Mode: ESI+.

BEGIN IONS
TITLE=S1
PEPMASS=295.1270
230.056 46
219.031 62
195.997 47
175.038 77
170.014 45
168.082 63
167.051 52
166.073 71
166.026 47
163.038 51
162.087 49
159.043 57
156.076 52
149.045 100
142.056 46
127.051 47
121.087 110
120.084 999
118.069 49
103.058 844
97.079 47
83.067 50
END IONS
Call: Ion C14H19N2O5+, likely [M+H]+ of C14H18N2O5; structure open. Some main peaks are unassigned, so the spectrum may be mixed. Retention 72 s.

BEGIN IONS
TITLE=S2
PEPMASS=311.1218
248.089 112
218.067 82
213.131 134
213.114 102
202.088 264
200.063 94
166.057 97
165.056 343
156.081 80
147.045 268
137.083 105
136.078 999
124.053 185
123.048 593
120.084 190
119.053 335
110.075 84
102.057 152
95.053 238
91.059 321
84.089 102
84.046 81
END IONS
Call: The ion is C14H19N2O6+. A better scan would help confirm this. Some main peaks are unassigned, so the spectrum may be mixed. Retention 80 s.

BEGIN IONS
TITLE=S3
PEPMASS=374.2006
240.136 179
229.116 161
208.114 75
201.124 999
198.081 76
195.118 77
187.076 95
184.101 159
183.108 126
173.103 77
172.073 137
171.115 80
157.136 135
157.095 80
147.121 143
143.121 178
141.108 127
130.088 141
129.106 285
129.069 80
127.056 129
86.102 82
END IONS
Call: Tentative composition C15H28N5O6+. Retention 81 s.
Annotated peaks: 172.073 C6H10N3O3+; 173.103 C6H13N4O2+; 184.101 C12H12N2+•; 187.076 C12H11O2+; 201.124 C9H17N2O3+; 229.116 C5H17N4O6+

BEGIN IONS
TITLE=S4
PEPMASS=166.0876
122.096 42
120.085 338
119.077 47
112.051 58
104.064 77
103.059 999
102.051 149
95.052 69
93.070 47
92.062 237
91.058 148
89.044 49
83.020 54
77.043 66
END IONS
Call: Tentative composition C9H12NO2+. Some main peaks are unassigned, so the spectrum may be mixed. Retention 91 s.

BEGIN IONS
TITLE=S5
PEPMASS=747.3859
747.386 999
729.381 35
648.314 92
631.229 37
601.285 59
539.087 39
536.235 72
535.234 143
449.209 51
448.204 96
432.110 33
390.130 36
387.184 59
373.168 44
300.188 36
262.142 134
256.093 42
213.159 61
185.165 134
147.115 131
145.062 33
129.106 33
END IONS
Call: Precursor loses H2O to 729.381. Retention 113 s.

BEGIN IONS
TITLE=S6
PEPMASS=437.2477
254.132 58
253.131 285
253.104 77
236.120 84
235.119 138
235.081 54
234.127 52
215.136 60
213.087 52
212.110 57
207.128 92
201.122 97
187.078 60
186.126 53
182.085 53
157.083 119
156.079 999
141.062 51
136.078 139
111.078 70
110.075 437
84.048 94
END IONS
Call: Ion C20H33N6O5+, likely [M+H]+ of C20H32N6O5; structure open. Retention 118 s.
Annotated peaks: 213.087 C9H13N2O4+; 234.127 C17H16N+; 235.119 C11H15N4O2+; 236.120 C15H14N3+; 253.104 C9H13N6O3+; 253.131 C11H17N4O3+
Chance of each structure for C20H32N6O5 [M+H]+: CCC(C)C(NC(=O)C(C)N)C(=O)N1CCCC1C(=O)NC(Cc1cnc[nH]1)C(=O)O (in silico) (0.11); CC(C)CC(NC(=O)C(C)N)C(=O)N1CCCC1C(=O)NC(Cc1cnc[nH]1)C(=O)O (in silico) (0.07); not listed (0.82)

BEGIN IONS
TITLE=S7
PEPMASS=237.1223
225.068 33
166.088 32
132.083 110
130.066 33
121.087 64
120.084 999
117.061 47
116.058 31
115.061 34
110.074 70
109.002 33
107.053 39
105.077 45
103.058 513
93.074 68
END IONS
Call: Ion C12H17N2O3+, likely [M+H]+ of C12H16N2O3; structure open. Some main peaks are unassigned, so the spectrum may be mixed. Retention 119 s.

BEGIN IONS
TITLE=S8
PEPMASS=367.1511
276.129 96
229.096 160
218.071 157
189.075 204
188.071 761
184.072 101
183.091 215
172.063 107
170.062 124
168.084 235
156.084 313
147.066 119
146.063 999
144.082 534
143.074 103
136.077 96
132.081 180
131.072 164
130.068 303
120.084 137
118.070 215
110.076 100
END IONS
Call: By mass alone: 144.082 C10H10N+, 136.077 C8H10NO+, 132.081 C9H10N+, 131.072 C6H11O3+. Formula candidates: C14H27N2O7S+ 0.10. Retention 127 s.

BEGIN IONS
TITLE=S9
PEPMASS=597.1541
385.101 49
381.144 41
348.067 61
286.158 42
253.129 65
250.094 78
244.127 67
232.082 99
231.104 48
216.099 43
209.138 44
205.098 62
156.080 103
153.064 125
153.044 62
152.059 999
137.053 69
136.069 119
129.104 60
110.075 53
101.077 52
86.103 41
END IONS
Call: Tentative composition C20H26N10O10P+. Retention 141 s.
Annotated peaks: 156.080 C4H15NO3P+
Chance of each structure for C20H25N10O10P [M+H]+: Nc1nc2c(ncn2C2CC(O)C(COP(=O)(O)OC3CC(n4cnc5c(=O)[nH]c(N)nc54)OC3CO)O2)c(=O)[nH]1 (0.19); Nc1nc2c(ncn2C2CC(OP(=O)(O)C(O)C3OC(n4cnc5c(=O)[nH]c(N)nc54)CC3O)C(CO)O2)c(=O)[nH]1 (0.04); Nc1nc2c(ncn2C2CC(C(OP(=O)(O)O)C3OC(n4cnc5c(=O)[nH]c(N)nc54)CC3O)C(CO)O2)c(=O)[nH]1 (0.03); not listed (0.74)

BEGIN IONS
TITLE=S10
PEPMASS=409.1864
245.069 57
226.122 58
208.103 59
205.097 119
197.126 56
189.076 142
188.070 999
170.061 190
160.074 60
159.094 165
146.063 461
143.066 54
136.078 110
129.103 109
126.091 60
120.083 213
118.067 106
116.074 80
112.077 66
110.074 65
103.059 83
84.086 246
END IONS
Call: Tentative composition C22H25N4O4+. Retention 141 s.

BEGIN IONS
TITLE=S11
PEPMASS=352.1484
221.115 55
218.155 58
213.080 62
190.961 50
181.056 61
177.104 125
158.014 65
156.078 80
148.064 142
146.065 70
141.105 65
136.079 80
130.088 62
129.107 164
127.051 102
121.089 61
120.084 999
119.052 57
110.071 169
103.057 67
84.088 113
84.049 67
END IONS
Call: Tentative composition C16H22N3O6+. Some main peaks are unassigned, so the spectrum may be mixed. Retention 143 s.

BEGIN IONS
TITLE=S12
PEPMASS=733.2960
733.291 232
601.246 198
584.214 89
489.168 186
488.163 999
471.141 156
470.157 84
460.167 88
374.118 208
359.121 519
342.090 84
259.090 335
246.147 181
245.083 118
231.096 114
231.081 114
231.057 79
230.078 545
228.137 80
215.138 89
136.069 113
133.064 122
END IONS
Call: Tentative composition C28H45N8O15+. Retention 146 s.
Annotated peaks: 133.064 C7H7N3+•; 470.157 C11H28N5O15+

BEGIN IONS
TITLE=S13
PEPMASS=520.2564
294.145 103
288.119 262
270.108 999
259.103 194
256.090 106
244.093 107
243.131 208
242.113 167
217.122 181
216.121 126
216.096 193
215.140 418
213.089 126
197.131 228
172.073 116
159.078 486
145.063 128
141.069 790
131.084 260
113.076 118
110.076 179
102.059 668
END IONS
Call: Ion C21H38N5O10+, likely [M+H]+ of C21H37N5O10; structure open. Retention 149 s.
Annotated peaks: 172.073 C6H10N3O3+; 213.089 C9H13N2O4+; 215.140 C10H19N2O3+; 217.122 C14H17O2+; 242.113 C10H16N3O4+; 243.131 C6H19N4O6+; 244.093 C9H14N3O5+; 256.090 C5H14N5O7+; 259.103 C8H19O9+; 270.108 C11H16N3O5+; 288.119 C11H18N3O6+; 294.145 C14H20N3O4+

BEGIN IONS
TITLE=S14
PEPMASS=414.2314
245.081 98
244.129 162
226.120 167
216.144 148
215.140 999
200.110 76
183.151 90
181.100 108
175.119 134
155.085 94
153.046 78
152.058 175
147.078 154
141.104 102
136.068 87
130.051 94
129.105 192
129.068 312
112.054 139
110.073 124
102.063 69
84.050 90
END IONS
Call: By mass alone: 155.085 C12H11+, 130.051 C5H8NO3+. Retention 150 s.

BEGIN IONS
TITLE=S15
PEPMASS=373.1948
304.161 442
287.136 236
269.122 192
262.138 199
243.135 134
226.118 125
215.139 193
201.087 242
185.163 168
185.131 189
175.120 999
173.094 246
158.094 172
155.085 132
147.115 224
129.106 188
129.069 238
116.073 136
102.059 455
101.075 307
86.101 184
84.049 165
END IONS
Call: Tentative composition C17H29N2O7+. This ion alone may not settle the call. Retention 154 s.

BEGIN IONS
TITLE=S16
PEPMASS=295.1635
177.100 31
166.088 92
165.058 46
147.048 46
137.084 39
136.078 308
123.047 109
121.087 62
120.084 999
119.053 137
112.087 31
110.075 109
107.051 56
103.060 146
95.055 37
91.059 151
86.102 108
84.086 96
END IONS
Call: Ion C15H23N2O4+, likely [M+H]+ of C15H22N2O4; structure open. Some main peaks are unassigned, so the spectrum may be mixed. Retention 158 s.

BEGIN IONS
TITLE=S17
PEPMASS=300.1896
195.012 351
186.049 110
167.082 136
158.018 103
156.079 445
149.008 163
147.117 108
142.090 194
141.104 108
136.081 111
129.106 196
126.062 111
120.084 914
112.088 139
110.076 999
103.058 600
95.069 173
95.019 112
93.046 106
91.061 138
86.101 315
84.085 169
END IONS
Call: Tentative composition C14H26N3O4+. The call may need more than this one scan. Some main peaks are unassigned, so the spectrum may be mixed. Retention 162 s.

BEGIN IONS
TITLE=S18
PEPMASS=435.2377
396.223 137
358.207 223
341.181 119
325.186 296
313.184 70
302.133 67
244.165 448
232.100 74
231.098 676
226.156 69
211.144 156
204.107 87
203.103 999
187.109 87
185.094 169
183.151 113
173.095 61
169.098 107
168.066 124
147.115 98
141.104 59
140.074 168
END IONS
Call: Reads as magnesium adduct ion (MgC15H38N3O8Na+). Retention 163 s.

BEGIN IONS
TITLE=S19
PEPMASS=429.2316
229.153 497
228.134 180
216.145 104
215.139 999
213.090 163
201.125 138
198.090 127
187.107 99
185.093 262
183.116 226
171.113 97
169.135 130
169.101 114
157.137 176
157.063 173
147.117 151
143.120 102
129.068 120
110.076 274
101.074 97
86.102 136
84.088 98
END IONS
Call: Tentative composition C19H33N4O7+. Retention 163 s.
Annotated peaks: 147.117 C11H15+; 157.063 C9H7N3+•; 169.101 C13H13+; 171.113 C8H15N2O2+; 183.116 C14H15+; 185.093 C8H13N2O3+; 198.090 C11H10N4+•; 201.125 C9H17N2O3+; 213.090 C12H11N3O+•; 215.139 C10H19N2O3+; 228.134 C10H18N3O3+

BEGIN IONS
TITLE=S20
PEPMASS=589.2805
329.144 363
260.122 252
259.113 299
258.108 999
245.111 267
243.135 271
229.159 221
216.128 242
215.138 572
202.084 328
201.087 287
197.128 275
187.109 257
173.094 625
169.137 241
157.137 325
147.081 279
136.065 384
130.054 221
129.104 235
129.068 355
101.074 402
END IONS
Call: Ion C24H41N6O11+, likely [M+H]+ of C24H40N6O11; structure open. A better scan would help confirm this. Retention 165 s.
Annotated peaks: 130.054 C8H6N2+•; 147.081 C10H11O+; 187.109 C8H15N2O3+; 201.087 C8H13N2O4+; 229.159 C16H21O+; 245.111 C5H17N4O7+; 260.122 C5H18N5O7+

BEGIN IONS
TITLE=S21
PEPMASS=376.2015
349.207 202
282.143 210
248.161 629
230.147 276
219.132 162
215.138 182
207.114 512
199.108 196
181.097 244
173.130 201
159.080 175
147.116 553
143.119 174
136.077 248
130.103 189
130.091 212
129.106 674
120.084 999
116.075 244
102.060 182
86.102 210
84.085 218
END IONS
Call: Precursor loses C6H10O4 to 230.147. Retention 167 s.

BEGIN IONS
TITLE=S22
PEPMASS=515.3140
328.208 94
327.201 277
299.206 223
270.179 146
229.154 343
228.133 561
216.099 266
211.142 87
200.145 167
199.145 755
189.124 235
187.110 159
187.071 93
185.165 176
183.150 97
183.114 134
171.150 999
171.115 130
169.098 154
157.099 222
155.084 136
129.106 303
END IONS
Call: Ion C23H43N6O7+, likely [M+H]+ of C23H42N6O7; structure open. Retention 168 s.
Annotated peaks: 169.098 C8H13N2O2+; 171.150 C9H19N2O+; 183.114 C9H15N2O2+; 183.150 C10H19N2O+; 185.165 C10H21N2O+; 187.110 C11H13N3+•; 189.124 C8H17N2O3+; 199.145 C10H19N2O2+; 200.145 C14H18N+; 211.142 C6H19N4O4+; 216.099 C8H14N3O4+; 228.133 C8H16N6O2+•; 270.179 C8H24N5O5+; 299.206 C9H27N6O5+; 328.208 C12H30N3O7+
Chance of each structure for C23H42N6O7 [M+H]+: CC(NC(=O)C(NC(=O)CNC(=O)C(C)NC(=O)C(NC(=O)C(N)C(C)C)C(C)C)C(C)C)C(=O)O (in silico) (0.17); not listed (0.83)

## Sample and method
Organism: Mus musculus
Mass spectrometer: maXis 4G
Preparation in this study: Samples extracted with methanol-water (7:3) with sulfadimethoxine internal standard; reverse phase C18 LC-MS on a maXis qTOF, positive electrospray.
Treatment: PLT bile acid gavage
Material: jejunum
Extract: methanol-water (7:3)
Data set: Bile acids gavage experiment
